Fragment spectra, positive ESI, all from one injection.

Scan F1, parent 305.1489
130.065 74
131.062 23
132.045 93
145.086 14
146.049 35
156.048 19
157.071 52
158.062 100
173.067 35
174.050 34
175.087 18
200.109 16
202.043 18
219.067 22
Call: Ion formula probably C16H21N2O4+. Much of the strong signal is not assigned to this ion. Elutes at 4.8 min.

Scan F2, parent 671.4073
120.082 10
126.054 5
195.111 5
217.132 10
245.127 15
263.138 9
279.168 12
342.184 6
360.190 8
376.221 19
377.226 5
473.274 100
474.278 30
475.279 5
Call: Tentatively CC(C)CC(NC(=O)C(Cc1ccccc1)NC(=O)C1CCCN1C(=O)C1CCCN1C(=O)C(NC(=O)C(N)C(C)C)C(C)C)C(=O)O or a related isomer (C35H54N6O7, [M+H]+). Class: Polypeptides. Elutes at 4.9 min.
Peak assignments: 473.274 = C25H37N4O5+; 376.221 = C20H30N3O4+; 360.190 = C19H26N3O4+; 342.184 = C24H24NO+; 279.168 = C15H23N2O3+; 263.138 = C14H19N2O3+; 245.127 = C14H17N2O2+; 217.132 = C13H17N2O+; 126.054 = C6H8NO2+
Chance of each structure for C35H54N6O7 [M+H]+: CC(C)CC(NC(=O)C(Cc1ccccc1)NC(=O)C1CCCN1C(=O)C1CCCN1C(=O)C(NC(=O)C(N)C(C)C)C(C)C)C(=O)O 58%; CCC(C)C(NC(=O)C(Cc1ccccc1)NC(=O)C1CCCN1C(=O)C1CCCN1C(=O)C(NC(=O)C(N)C(C)C)C(C)C)C(=O)O (in silico) 5%; other 37%

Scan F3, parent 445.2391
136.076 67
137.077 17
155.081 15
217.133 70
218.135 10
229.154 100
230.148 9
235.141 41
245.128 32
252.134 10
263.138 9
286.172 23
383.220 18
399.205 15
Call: Small ions: 136.076 C8H10NO+. Commonly read as 136.076 (tyrosine immonium), though other structures fit. Elutes at 4.9 min.

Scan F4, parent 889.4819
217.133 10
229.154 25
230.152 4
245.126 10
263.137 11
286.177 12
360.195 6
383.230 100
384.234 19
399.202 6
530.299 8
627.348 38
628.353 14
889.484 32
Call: Tentatively CCC(C)C(NC(=O)C1CCCN1C(=O)CNC(=O)C1CCCN1C(=O)C(Cc1ccccc1)NC(=O)C1CCCN1C(=O)C(Cc1ccc(O)cc1)NC(=O)C(N)C(C)C)C(=O)O or a related isomer (C46H64N8O10, [M+H]+). Class: Carboxylic acids and derivatives. Elutes at 4.9 min.
Peak assignments: 889.484 = C46H65N8O10+ (precursor); 229.154 = C11H21N2O3+; 217.133 = C13H17N2O+
Chance of each structure for C46H64N8O10 [M+H]+: CCC(C)C(NC(=O)C1CCCN1C(=O)CNC(=O)C1CCCN1C(=O)C(Cc1ccccc1)NC(=O)C1CCCN1C(=O)C(Cc1ccc(O)cc1)NC(=O)C(N)C(C)C)C(=O)O 38%; other 62%

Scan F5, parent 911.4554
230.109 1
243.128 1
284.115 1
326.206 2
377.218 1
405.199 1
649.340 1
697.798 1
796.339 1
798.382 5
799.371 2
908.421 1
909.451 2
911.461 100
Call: Ion C46H64N8NaO10+, likely [M+Na]+ of C46H64N8O10; structure open. Another ion of the same compound would help confirm this. Elutes at 5.0 min.

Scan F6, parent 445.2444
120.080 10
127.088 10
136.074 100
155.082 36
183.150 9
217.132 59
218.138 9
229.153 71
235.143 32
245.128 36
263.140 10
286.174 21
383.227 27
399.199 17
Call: Tentative formulas, best first: C23H33N4O5+ (90% of fragment height). Losses from the precursor: C2H6O to 399.199. Small ions: 120.080 C8H10N+. Elutes at 5.0 min.

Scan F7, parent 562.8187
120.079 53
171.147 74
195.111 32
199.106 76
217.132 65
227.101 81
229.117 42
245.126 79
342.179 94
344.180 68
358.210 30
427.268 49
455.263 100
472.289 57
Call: Unknown. Elutes at 5.0 min.

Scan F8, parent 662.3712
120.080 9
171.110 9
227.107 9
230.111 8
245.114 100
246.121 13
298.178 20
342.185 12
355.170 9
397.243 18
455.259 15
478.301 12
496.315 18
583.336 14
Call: Small ions: 120.080 C8H10N+. Elutes at 5.2 min.

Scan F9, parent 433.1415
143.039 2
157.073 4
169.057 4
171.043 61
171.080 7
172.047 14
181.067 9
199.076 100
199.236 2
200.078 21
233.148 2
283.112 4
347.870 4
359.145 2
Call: [M+H]+ of C21H24N2O6S; best candidate, uncertain: CCOc1ccc2ccccc2c1C(=O)NC(C(=O)O)C1NC(C(=O)O)C(C)(C)S1. Elutes at 5.3 min.
Peak assignments: 199.076 = C10H15O2S+; 181.067 = C10H13OS+; 171.080 = C12H11O+
Chance of each structure for C21H24N2O6S [M+H]+: CCOc1ccc2ccccc2c1C(=O)NC(C(=O)O)C1NC(C(=O)O)C(C)(C)S1 68%; other 32%

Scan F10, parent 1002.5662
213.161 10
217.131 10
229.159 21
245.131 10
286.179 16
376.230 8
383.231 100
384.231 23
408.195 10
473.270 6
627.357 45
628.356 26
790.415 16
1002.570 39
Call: Ion C52H76N9O11+, likely [M+H]+ of C52H75N9O11; structure open. Elutes at 5.3 min.
Peak assignments: 1002.570 = C52H76N9O11+ (precursor); 286.179 = C18H24NO2+; 229.159 = C16H21O+; 213.161 = C16H21+

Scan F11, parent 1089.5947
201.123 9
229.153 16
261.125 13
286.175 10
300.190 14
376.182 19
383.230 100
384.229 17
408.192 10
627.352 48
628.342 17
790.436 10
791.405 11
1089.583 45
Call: Tentatively CCC(C)C(NC(=O)C1CCCN1C(=O)CNC(=O)C1CCCN1C(=O)C(Cc1ccccc1)NC(=O)C1CCCN1C(=O)C(Cc1ccc(O)cc1)NC(=O)C(NC(=O)C(CC(C)C)NC(=O)C(N)CO)C(C)C)C(=O)O or a related isomer (C55H80N10O13, [M+H]+). Elutes at 5.4 min.
Peak assignments: 1089.583 = C55H81N10O13+ (precursor); 201.123 = C9H17N2O3+
Chance of each structure for C55H80N10O13 [M+H]+: CCC(C)C(NC(=O)C1CCCN1C(=O)CNC(=O)C1CCCN1C(=O)C(Cc1ccccc1)NC(=O)C1CCCN1C(=O)C(Cc1ccc(O)cc1)NC(=O)C(NC(=O)C(CC(C)C)NC(=O)C(N)CO)C(C)C)C(=O)O 10%; other 90%

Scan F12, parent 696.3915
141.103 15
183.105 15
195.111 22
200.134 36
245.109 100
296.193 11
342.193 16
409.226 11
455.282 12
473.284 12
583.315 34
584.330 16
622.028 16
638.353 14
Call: Small ions: 141.103 C7H13N2O+. Elutes at 5.6 min.

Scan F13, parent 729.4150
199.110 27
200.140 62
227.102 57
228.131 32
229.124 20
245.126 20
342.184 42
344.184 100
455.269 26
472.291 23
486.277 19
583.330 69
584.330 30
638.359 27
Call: No confident match or formula. Elutes at 5.8 min.

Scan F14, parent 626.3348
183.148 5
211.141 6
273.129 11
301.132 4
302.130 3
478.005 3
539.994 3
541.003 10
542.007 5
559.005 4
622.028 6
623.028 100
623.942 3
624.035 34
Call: Ion formula probably C31H44N7O7+. Much of the strong signal is not assigned to this ion. Elutes at 5.9 min.

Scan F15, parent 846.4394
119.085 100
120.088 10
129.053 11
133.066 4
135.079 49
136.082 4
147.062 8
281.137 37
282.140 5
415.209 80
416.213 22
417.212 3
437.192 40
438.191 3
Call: Ion formula probably C48H64NO12+. Another ion of the same compound would help confirm this. Elutes at 6.2 min.
Peak assignments: 437.192 = C26H29O6+; 415.209 = C24H31O6+; 281.137 = C15H21O5+; 135.079 = C9H11O+; 129.053 = C6H9O3+; 119.085 = C9H11+

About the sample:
Source: Staphylococcus aureus
MS platform: impact
Medium: RPMI + 10% LB
Strain: D712
Time: 3.00 h
Method: positive polarity, MS2
Title: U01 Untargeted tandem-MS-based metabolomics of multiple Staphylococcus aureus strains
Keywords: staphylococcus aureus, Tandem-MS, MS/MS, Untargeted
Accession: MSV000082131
